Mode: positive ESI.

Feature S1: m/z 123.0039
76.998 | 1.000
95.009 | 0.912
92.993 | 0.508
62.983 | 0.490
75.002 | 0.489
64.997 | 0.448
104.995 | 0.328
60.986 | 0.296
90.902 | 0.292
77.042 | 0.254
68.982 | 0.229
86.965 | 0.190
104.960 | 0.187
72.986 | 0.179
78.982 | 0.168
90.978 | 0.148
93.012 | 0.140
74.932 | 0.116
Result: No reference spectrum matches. No formula scored well. Neutral losses: CO to 95.009, CH2O to 92.993, CH2O2 to 76.998, C2H4O2 to 62.983. RT 0.8 min.

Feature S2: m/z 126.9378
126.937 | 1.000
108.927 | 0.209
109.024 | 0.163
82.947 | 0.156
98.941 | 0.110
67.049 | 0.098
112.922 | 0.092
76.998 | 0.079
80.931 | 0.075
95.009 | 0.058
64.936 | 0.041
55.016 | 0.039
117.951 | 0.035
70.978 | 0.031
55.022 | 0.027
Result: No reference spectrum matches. No formula scored well. Neutral losses: H2O to 108.927, CO2 to 82.947, CH2O2 to 80.931. RT 1.0 min.

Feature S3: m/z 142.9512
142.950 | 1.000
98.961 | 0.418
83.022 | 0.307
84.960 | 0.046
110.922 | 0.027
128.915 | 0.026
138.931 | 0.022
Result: Reads as inorganic or metal-containing ion. Estimated probability 0.65. RT 1.0 min.

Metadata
Source: Mus musculus
MS platform: 6545 Q-TOF LC/MS
Latitude and longitude as deposited: 40.00 N, 83.02 W
Health: healthy
Material: bronchoalveolar lavage fluid
Treatment: untreated control
Extract: chloroform-methanol-water (1:3:1)
Project: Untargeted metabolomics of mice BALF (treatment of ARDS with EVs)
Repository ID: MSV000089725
